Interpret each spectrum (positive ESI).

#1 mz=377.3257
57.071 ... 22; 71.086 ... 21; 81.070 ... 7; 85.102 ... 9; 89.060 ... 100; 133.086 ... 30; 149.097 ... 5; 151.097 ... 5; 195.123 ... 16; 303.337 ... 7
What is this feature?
Tentatively 2-[2-[2-(2-tridecoxyethoxy)ethoxy]ethoxy]ethanol, CCCCCCCCCCCCCOCCOCCOCCOCCO or a related isomer (C21H44O5, [M+H]+). Class: Organooxygen compounds. Elutes at 10.8 min.
Structure candidates for C21H44O5 [M+H]+, most likely first: 2-[2-[2-(2-tridecoxyethoxy)ethoxy]ethoxy]ethanol, CCCCCCCCCCCCCOCCOCCOCCOCCO: 57%; not listed: 43%

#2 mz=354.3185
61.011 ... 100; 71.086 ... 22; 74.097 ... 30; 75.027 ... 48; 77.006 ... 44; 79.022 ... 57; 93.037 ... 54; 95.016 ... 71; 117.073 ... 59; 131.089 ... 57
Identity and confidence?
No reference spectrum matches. No confident formula. Small ions: 74.097 C4H12N+, 71.086 C5H11+. Elutes at 11.2 min.

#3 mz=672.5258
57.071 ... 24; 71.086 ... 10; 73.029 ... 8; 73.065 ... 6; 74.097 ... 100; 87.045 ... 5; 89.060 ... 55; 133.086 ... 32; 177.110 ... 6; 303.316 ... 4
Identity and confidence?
Tentative composition C34H74NO11+. Class: Organooxygen compounds. Elutes at 10.9 min.

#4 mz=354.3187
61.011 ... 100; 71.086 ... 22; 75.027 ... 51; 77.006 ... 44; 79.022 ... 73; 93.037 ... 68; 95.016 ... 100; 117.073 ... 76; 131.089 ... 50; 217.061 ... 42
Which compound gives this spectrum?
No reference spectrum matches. No confident formula. Elutes at 11.5 min.

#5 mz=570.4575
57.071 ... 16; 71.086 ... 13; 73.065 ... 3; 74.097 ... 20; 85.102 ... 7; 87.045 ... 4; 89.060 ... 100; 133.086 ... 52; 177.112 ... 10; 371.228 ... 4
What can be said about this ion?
Tentative composition C29H64NO9+. Class: Organooxygen compounds. Elutes at 10.7 min.
Structure candidates for C29H60O9 [M+NH4]+, most likely first: CCCCCCCCCCCCCOCCOCCOCCOCCOCCOCCOCCOCCO: 19%; not listed: 81%

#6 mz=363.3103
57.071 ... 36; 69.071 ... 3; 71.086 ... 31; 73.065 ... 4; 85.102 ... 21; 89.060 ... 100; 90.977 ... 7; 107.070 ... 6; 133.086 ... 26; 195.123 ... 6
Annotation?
[M+H]+ of C20H42O5; probably 3,6,9,12-Tetraoxatetracosan-1-ol, CCCCCCCCCCCCOCCOCCOCCOCCO or a near isomer. Class: Organooxygen compounds. Elutes at 10.5 min.
Structure candidates for C20H42O5 [M+H]+, most likely first: 3,6,9,12-Tetraoxatetracosan-1-ol, CCCCCCCCCCCCOCCOCCOCCOCCO: 88%; not listed: 12%

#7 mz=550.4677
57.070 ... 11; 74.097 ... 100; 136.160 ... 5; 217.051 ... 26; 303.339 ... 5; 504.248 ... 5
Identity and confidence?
Ion formula C30H64NO7+; adduct and structure open. Class: Organooxygen compounds. A better scan would help confirm this. Elutes at 11.2 min.

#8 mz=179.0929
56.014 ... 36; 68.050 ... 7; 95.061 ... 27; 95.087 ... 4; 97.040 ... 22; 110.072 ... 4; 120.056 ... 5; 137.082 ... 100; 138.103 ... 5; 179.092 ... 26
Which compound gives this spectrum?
Tentative composition C8H11N4O+. Elutes at 11.3 min.

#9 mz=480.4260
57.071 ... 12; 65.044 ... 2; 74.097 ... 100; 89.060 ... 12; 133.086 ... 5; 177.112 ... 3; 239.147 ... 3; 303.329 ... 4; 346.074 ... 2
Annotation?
Tentative composition C26H58NO6+. Class: Organooxygen compounds. Elutes at 10.9 min.

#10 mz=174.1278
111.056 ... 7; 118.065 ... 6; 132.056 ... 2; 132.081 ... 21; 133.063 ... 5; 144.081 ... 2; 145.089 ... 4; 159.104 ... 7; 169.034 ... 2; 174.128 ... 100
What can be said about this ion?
[M+H]+ of C12H15N, probably 2,2,4-Trimethyl-1,2-dihydroquinoline, CC1=CC(C)(C)Nc2ccccc21. Class: Quinolines and derivatives. Elutes at 11.5 min.
Structure candidates for C12H15N [M+H]+, most likely first: 2,2,4-Trimethyl-1,2-dihydroquinoline, CC1=CC(C)(C)Nc2ccccc21: 84%; not listed: 16%

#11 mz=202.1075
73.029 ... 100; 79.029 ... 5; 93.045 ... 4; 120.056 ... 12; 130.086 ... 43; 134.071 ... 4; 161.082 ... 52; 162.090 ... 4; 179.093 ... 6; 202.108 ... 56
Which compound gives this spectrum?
Ion formula C9H16NO4+; adduct and structure open. Class: Carboxylic acids and derivatives. A better scan would help confirm this. Elutes at 11.2 min.

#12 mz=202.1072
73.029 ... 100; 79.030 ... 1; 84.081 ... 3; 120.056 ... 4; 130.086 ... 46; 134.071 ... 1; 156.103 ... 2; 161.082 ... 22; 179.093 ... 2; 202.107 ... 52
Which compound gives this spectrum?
Ion formula C9H16NO4+; adduct and structure open. Class: Carboxylic acids and derivatives. A better scan would help confirm this. Elutes at 11.3 min.

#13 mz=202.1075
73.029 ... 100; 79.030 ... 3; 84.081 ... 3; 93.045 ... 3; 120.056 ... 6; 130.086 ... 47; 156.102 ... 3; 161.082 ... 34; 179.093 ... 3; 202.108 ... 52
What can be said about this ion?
Ion formula C9H16NO4+; adduct and structure open. A better scan would help confirm this. Elutes at 11.6 min.

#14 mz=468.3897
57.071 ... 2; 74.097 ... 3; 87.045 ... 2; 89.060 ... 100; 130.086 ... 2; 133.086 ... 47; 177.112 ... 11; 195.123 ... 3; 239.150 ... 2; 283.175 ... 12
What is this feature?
Likely formula C24H50O7 ([M+NH4]+, ion C24H54NO7+). Class: Organooxygen compounds. Elutes at 10.4 min.
Structure candidates for C24H50O7 [M+NH4]+, most likely first: Hexaethylene glycol monododecyl ether, CCCCCCCCCCCCOCCOCCOCCOCCOCCOCCO: 38%; CCCCCCCCCCC(C)OCCOCCOCCOCCOCCOCCO (in silico): 5%; not listed: 57%

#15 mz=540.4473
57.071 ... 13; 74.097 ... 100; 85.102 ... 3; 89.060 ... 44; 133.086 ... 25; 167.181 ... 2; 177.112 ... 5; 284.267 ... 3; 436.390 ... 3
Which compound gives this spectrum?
Ion formula C28H62NO8+; adduct and structure open. Class: Organooxygen compounds. A better scan would help confirm this. Elutes at 11.0 min.

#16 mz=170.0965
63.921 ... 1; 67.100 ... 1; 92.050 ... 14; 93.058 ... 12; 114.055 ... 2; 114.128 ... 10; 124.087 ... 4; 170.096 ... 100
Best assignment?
Ion formula C12H12N+; adduct and structure open. Class: Benzene and substituted derivatives. A better scan would help confirm this. Elutes at 11.6 min.

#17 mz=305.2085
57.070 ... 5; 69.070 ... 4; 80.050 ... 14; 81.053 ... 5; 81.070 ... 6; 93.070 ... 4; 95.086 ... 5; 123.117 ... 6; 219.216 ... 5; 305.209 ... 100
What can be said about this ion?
Ion formula C17H30NaO3+; adduct and structure open. Another ion of the same compound would help confirm this. Elutes at 10.5 min.

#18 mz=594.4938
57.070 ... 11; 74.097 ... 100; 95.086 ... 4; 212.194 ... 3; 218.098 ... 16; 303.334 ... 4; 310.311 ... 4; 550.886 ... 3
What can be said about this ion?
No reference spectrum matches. Candidate ion formulas, none certain: C32H68NO8+ 0.86. Small ions: 74.097 C4H12N+, 57.070 C4H9+. Elutes at 11.1 min.

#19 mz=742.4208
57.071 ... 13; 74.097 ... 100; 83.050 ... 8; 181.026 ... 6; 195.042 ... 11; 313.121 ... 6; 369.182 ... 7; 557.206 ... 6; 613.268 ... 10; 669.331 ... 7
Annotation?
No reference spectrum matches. No confident formula. Small ions: 83.050 C5H7O+, 74.097 C4H12N+. Elutes at 10.9 min.

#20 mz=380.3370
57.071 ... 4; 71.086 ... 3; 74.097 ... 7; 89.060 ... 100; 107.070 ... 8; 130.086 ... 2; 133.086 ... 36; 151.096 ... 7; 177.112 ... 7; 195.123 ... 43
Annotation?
Tentatively 3,6,9,12-Tetraoxatetracosan-1-ol, CCCCCCCCCCCCOCCOCCOCCOCCO or a related isomer (C20H42O5, [M+NH4]+). Class: Organooxygen compounds. Elutes at 10.4 min.
Structure candidates for C20H42O5 [M+NH4]+, most likely first: 3,6,9,12-Tetraoxatetracosan-1-ol, CCCCCCCCCCCCOCCOCCOCCOCCO: 69%; 2-[2-[2-(2-dodecan-2-yloxyethoxy)ethoxy]ethoxy]ethanol, CCCCCCCCCCC(C)OCCOCCOCCOCCO: 9%; 2-[2-[2-(2-dodecan-3-yloxyethoxy)ethoxy]ethoxy]ethanol, CCCCCCCCCC(CC)OCCOCCOCCOCCO: 6%; not listed: 16%

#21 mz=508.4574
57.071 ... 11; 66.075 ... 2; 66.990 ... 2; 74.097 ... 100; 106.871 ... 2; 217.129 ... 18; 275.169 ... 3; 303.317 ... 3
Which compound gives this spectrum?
Ion formula C28H62NO6+; adduct and structure open. A better scan would help confirm this. Elutes at 11.2 min.

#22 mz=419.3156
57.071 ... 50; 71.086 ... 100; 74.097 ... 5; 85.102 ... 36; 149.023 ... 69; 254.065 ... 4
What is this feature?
Likely formula C26H42O4 ([M+H]+, ion C26H43O4+). Class: Benzene and substituted derivatives. Elutes at 11.6 min.
Structure candidates for C26H42O4 [M+H]+, most likely first: Diisononyl phthalate, CC(C)CCCCCCOC(=O)c1ccccc1C(=O)OCCCCCCC(C)C: 30%; Bis(3,5,5-trimethylhexyl) phthalate, CC(CCOC(=O)c1ccccc1C(=O)OCCC(C)CC(C)(C)C)CC(C)(C)C: 5%; bis(2,4-dimethylheptyl) benzene-1,2-dicarboxylate, CCCC(C)CC(C)COC(=O)c1ccccc1C(=O)OCC(C)CC(C)CCC: 3%; not listed: 62%

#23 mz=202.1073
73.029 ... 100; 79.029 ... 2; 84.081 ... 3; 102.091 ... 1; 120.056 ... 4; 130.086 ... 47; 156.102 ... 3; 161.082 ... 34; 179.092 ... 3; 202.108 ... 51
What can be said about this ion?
Ion formula C9H16NO4+; adduct and structure open. Class: Carboxylic acids and derivatives. A better scan would help confirm this. Elutes at 11.4 min.

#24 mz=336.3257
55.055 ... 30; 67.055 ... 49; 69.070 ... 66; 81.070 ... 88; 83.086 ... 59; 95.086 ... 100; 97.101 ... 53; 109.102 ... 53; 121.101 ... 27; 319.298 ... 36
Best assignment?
Tentatively the lipid FA 22:2 amide (C22H41NO, [M+H]+). Elutes at 10.8 min.

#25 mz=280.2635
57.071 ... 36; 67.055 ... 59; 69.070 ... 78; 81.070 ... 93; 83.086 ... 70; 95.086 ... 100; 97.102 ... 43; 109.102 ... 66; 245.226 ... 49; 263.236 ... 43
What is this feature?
Tentatively the lipid FA 18:2 amide (C18H33NO, [M+H]+). Elutes at 10.4 min.

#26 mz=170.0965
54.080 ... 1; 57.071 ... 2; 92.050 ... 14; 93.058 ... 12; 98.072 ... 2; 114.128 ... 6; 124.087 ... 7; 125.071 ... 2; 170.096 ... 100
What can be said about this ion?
Ion formula C12H12N+; adduct and structure open. Class: Benzene and substituted derivatives. A better scan would help confirm this. Elutes at 11.5 min.

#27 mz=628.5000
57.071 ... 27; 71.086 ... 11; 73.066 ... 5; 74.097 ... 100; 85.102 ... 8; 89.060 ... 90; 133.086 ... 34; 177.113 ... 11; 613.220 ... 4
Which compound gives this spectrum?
Tentative composition C32H70NO10+. Class: Organooxygen compounds. Elutes at 10.9 min.

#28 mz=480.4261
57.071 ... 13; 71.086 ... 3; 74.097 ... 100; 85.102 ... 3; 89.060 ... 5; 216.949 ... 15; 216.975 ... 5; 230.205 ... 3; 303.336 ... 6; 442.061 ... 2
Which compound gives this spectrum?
Tentative composition C26H58NO6+. Class: Organooxygen compounds. Elutes at 11.0 min.

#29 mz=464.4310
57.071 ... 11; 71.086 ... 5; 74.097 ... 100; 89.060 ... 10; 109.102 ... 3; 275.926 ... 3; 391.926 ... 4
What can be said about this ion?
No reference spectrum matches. No confident formula. Small ions: 89.060 C4H9O2+, 74.097 C4H12N+. Elutes at 11.4 min.

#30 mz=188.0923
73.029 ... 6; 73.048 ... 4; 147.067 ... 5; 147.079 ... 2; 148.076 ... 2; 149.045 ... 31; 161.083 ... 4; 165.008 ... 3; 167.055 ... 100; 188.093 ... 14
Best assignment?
Reads as siloxane background ion. Elutes at 11.5 min.

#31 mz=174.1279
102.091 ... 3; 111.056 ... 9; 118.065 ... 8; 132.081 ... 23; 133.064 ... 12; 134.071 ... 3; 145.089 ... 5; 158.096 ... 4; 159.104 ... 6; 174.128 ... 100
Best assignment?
[M+H]+ of C12H15N, probably 2,2,4-Trimethyl-1,2-dihydroquinoline, CC1=CC(C)(C)Nc2ccccc21. Class: Quinolines and derivatives. Elutes at 11.6 min.
Structure candidates for C12H15N [M+H]+, most likely first: 2,2,4-Trimethyl-1,2-dihydroquinoline, CC1=CC(C)(C)Nc2ccccc21: 83%; not listed: 17%

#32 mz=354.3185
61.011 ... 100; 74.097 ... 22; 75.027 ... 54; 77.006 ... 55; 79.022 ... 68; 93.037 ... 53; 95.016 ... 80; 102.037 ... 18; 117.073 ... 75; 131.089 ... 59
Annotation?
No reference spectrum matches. No confident formula. Elutes at 11.4 min.

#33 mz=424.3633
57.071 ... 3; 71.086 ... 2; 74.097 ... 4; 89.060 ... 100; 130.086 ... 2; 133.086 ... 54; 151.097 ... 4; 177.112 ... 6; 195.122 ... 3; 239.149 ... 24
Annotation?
[M+NH4]+ of C22H46O6; probably Laureth-5, CCCCCCCCCCCCOCCOCCOCCOCCOCCO or a near isomer. Class: Organooxygen compounds. Elutes at 10.4 min.
Structure candidates for C22H46O6 [M+NH4]+, most likely first: Laureth-5, CCCCCCCCCCCCOCCOCCOCCOCCOCCO: 49%; CCCCCCCCCCC(C)OCCOCCOCCOCCOCCO: 17%; CCCCCCCCCC(CC)OCCOCCOCCOCCOCCO: 9%; CCCCCCCC(CCCC)OCCOCCOCCOCCOCCO: 4%; not listed: 21%

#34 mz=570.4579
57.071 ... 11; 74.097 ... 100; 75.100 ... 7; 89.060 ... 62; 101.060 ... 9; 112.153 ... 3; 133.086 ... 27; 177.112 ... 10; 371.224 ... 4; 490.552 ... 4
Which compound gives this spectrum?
Tentative composition C29H64NO9+. Class: Organooxygen compounds. Elutes at 11.0 min.

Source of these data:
Source given for the study: environmental samples
Mass spectrometer: Q Exactive HF
Preparation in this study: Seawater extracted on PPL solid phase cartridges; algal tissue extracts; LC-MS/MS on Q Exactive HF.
Extract: PPL solid phase extraction
Water position: Mid_water
Setting: kelp forest site 2
Material: seawater dissolved organic matter
Dataset: Non-targeted Metabolomics from Kelp Forest Dissolved Organic Matter
Repository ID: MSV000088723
